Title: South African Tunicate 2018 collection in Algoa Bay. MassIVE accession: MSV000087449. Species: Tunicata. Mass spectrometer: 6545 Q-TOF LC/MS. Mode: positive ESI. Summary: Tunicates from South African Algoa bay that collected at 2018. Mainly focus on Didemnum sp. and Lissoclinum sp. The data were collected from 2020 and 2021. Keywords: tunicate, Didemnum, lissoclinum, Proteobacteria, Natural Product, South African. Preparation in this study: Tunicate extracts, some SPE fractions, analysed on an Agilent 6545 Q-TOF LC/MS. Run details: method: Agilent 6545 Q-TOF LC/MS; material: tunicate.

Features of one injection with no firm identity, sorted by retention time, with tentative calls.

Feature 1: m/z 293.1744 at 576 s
intense (> 50 %): [65.039 [C5H5+]]
moderate (10–50 %): [55.054 [C4H7+],93.033 [C6H5O+]]
faint (≤ 10 %): [58.074,79.055 [C6H7+],146.082,149.024 [C8H5O3+ (C9H20O lost)],150.026,161.107,191.062,209.092]
-> Ion C17H25O4+, likely [M+H]+ of C17H24O4; structure open. This scan alone may not settle the call. Estimated probability 0.93.
Structure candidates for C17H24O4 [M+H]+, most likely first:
  monoisononyl phthalate, CC(C)CCCCCCOC(=O)c1ccccc1C(=O)O: 0.11
  2-nonoxycarbonylbenzoic acid, CCCCCCCCCOC(=O)c1ccccc1C(=O)O: 0.07
  none of these: 0.82

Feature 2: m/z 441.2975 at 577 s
intense (> 50 %): [62.999,83.049 [C5H7O+],83.086 [C6H11+],93.070 [C7H9+],118.929,145.101 [C11H13+],175.148 [C13H19+]]
moderate (10–50 %): [57.068,109.098,211.111 [C15H15O+],282.130,285.182 [C17H26NaO2+ (C9H16O2 lost)],383.180,397.323]
-> Ion C26H42NaO4+, likely [M+Na]+ of C26H42O4; structure open. This scan alone may not settle the call. Estimated probability 0.79.
Structure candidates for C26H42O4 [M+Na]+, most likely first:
  Diisononyl phthalate, CC(C)CCCCCCOC(=O)c1ccccc1C(=O)OCCCCCCC(C)C: 0.35
  bis(2-ethylheptyl) benzene-1,2-dicarboxylate, CCCCCC(CC)COC(=O)c1ccccc1C(=O)OCC(CC)CCCCC: 0.06
  Bis(3,5,5-trimethylhexyl) phthalate, CC(CCOC(=O)c1ccccc1C(=O)OCCC(C)CC(C)(C)C)CC(C)(C)C: 0.06
  none of these: 0.53

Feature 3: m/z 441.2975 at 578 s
intense (> 50 %): [441.297 [precursor]]
faint (≤ 10 %): [73.028 [C3H5O2+],87.043 [C4H7O2+],201.161,215.181,218.157,231.209,235.108,261.185 [C17H25O2+ (C9H17NaO2 lost)],289.215 [C19H29O2+ (C7H13NaO2 lost)],315.156 [C17H24NaO4+ (C9H18 lost)],359.125,361.326,424.447]
-> Ion formula probably C26H42NaO4+. Class: Benzene and substituted derivatives. Estimated probability 0.87.
Structure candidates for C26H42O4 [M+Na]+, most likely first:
  Diisononyl phthalate, CC(C)CCCCCCOC(=O)c1ccccc1C(=O)OCCCCCCC(C)C: 0.25
  Bis(3,5,5-trimethylhexyl) phthalate, CC(CCOC(=O)c1ccccc1C(=O)OCCC(C)CC(C)(C)C)CC(C)(C)C: 0.08
  bis(2-ethylheptyl) benzene-1,2-dicarboxylate, CCCCCC(CC)COC(=O)c1ccccc1C(=O)OCC(CC)CCCCC: 0.06
  none of these: 0.61

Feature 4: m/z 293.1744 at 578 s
intense (> 50 %): [65.039 [C5H5+]]
moderate (10–50 %): [66.041,93.032,149.021]
faint (≤ 10 %): [73.029 [C3H5O2+],152.059,193.076,218.112]
-> Ion C17H25O4+, likely [M+H]+ of C17H24O4; structure open. Class: Benzene and substituted derivatives. This scan alone may not settle the call. Estimated probability 0.90.
Structure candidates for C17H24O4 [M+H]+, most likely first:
  monoisononyl phthalate, CC(C)CCCCCCOC(=O)c1ccccc1C(=O)O: 0.16
  2-nonoxycarbonylbenzoic acid, CCCCCCCCCOC(=O)c1ccccc1C(=O)O: 0.12
  1-O-butyl 2-O-pentyl benzene-1,2-dicarboxylate, CCCCCOC(=O)c1ccccc1C(=O)OCCCC: 0.03
  none of these: 0.69

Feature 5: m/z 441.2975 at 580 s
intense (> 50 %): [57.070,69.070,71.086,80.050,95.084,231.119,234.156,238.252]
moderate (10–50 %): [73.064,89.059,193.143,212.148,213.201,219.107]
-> Ion formula C26H42NaO4+; adduct and structure open. This scan alone may not settle the call.

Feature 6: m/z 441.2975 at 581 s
intense (> 50 %): [441.297 [precursor]]
moderate (10–50 %): [89.059]
faint (≤ 10 %): [83.048 [C5H7O+],85.100,133.103,159.081 [C11H11O+],163.112,171.003,187.073 [C10H12NaO2+],227.107 [C15H15O2+],315.154 [C17H24NaO4+ (C9H18 lost)],316.160,331.056,381.322]
-> Ion formula C26H42NaO4+; adduct and structure open. This scan alone may not settle the call. Estimated probability 0.95.
Structure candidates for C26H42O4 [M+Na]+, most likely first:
  Diisononyl phthalate, CC(C)CCCCCCOC(=O)c1ccccc1C(=O)OCCCCCCC(C)C: 0.23
  bis(2-methyloctyl) benzene-1,2-dicarboxylate, CCCCCCC(C)COC(=O)c1ccccc1C(=O)OCC(C)CCCCCC: 0.07
  bis(2,5-dimethylheptyl) benzene-1,2-dicarboxylate, CCC(C)CCC(C)COC(=O)c1ccccc1C(=O)OCC(C)CCC(C)CC: 0.05
  CCC(C)CCCCCOC(=O)c1ccccc1C(=O)OCC(C)CCC(C)CC: 0.05
  Bis(3,5,5-trimethylhexyl) phthalate, CC(CCOC(=O)c1ccccc1C(=O)OCCC(C)CC(C)(C)C)CC(C)(C)C: 0.05
  none of these: 0.55

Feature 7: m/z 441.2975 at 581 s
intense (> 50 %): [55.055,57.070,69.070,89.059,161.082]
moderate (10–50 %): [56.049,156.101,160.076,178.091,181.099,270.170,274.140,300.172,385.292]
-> Ion formula C26H42NaO4+; adduct and structure open. This scan alone may not settle the call.

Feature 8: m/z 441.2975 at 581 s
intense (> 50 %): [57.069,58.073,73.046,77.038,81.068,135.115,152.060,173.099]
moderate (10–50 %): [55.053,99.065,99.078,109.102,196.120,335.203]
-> Ion formula probably C26H42NaO4+.

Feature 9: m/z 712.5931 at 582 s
intense (> 50 %): [712.590 [precursor]]
moderate (10–50 %): [57.069 [C4H9+],60.056,87.043 [C4H7O2+],89.059,133.086,177.110,221.140,223.152,415.254 [C18H39O10+]]
faint (≤ 10 %): [97.075,131.106 [C7H15O2+],142.165,416.255]
-> Ion formula probably C38H82NO10+. Estimated probability 0.75.

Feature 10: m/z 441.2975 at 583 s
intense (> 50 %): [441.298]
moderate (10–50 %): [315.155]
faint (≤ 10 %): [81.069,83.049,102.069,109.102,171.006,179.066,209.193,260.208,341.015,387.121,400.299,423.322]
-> Ion formula probably C26H42NaO4+.

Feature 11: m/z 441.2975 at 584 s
intense (> 50 %): [441.298 [precursor]]
moderate (10–50 %): [315.155 [C17H24NaO4+ (C9H18 lost)]]
faint (≤ 10 %): [71.049 [C4H7O+],71.086,87.042,89.059,97.100 [C7H13+],145.102 [C11H13+],189.014,210.067,214.178,243.150,287.162,387.124]
-> Ion C26H42NaO4+, likely [M+Na]+ of C26H42O4; structure open. Class: Benzene and substituted derivatives. Estimated probability 0.80.
Structure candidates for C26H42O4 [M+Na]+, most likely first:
  Diisononyl phthalate, CC(C)CCCCCCOC(=O)c1ccccc1C(=O)OCCCCCCC(C)C: 0.34
  Bis(3,5,5-trimethylhexyl) phthalate, CC(CCOC(=O)c1ccccc1C(=O)OCCC(C)CC(C)(C)C)CC(C)(C)C: 0.08
  CCCCC(CC)CCOC(=O)c1ccccc1C(=O)OCC(C)CCC(C)CC: 0.06
  bis(2-ethylheptyl) benzene-1,2-dicarboxylate, CCCCCC(CC)COC(=O)c1ccccc1C(=O)OCC(CC)CCCCC: 0.05
  CCCCC(C)CCCOC(=O)c1ccccc1C(=O)OCCCCCCC(C)C: 0.03
  none of these: 0.44

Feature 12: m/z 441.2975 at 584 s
intense (> 50 %): [55.017 [C3H3O+],57.069 [C4H9+],119.083,147.066 [C6H11O4+],147.078 [C8H12NaO+],175.109 [C10H16NaO+],201.090 [C13H13O2+],345.254]
moderate (10–50 %): [73.027 [C3H5O2+],97.064 [C6H9O+],123.118,190.094,251.174,303.060]
-> Ion C26H42NaO4+, likely [M+Na]+ of C26H42O4; structure open. This scan alone may not settle the call. Estimated probability 0.72.
Structure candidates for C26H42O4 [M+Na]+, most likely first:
  Diisononyl phthalate, CC(C)CCCCCCOC(=O)c1ccccc1C(=O)OCCCCCCC(C)C: 0.30
  Bis(3,5,5-trimethylhexyl) phthalate, CC(CCOC(=O)c1ccccc1C(=O)OCCC(C)CC(C)(C)C)CC(C)(C)C: 0.05
  CCCCC(CC)CCOC(=O)c1ccccc1C(=O)OCC(C)CCC(C)CC: 0.03
  none of these: 0.62

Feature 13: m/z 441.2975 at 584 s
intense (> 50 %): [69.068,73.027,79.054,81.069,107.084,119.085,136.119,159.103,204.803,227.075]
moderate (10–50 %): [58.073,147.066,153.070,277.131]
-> Ion formula probably C26H42NaO4+. This scan alone may not settle the call.

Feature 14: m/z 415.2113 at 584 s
intense (> 50 %): [57.069 [C4H9+],119.085 [C9H11+],149.023 [C8H5O3+]]
moderate (10–50 %): [65.039 [C5H5+],71.086 [C5H11+],91.054 [C7H7+],93.033 [C6H5O+],105.069 [C8H9+],120.088,121.028 [C7H5O2+]]
faint (≤ 10 %): [93.069 [C7H9+],103.054 [C8H7+],107.083,137.096 [C9H13O+]]
-> Ion formula C24H31O6+; adduct and structure open. This scan alone may not settle the call. Estimated probability 0.92.
Structure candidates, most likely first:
  Schizandrin, COc1cc2c(c(OC)c1OC)-c1c(cc(OC)c(OC)c1OC)CC(C)(O)C(C)C2 as [M+H-H2O]+: 0.12
  CCc1ccc(C2OC3COC(c4ccc(CC)cc4)OC3C(C(O)CO)O2)cc1 as [M+H]+: 0.03
  none of these: 0.85

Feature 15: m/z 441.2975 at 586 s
intense (> 50 %): [57.070 [C4H9+]]
moderate (10–50 %): [62.060,69.069,73.027 [C3H5O2+],79.054 [C6H7+],135.081,135.119,149.134,183.116 [C14H15+],187.146,191.105 [C12H15O2+],201.161,217.122 [C14H17O2+],353.155]
-> [M+Na]+ of C26H42O4; a weak lead is Diisononyl phthalate, CC(C)CCCCCCOC(=O)c1ccccc1C(=O)OCCCCCCC(C)C or something close to it. This scan alone may not settle the call. Estimated probability 0.57.
Structure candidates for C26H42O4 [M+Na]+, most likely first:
  Diisononyl phthalate, CC(C)CCCCCCOC(=O)c1ccccc1C(=O)OCCCCCCC(C)C: 0.36
  Bis(3,5,5-trimethylhexyl) phthalate, CC(CCOC(=O)c1ccccc1C(=O)OCCC(C)CC(C)(C)C)CC(C)(C)C: 0.05
  bis(2-ethylheptyl) benzene-1,2-dicarboxylate, CCCCCC(CC)COC(=O)c1ccccc1C(=O)OCC(CC)CCCCC: 0.05
  none of these: 0.54
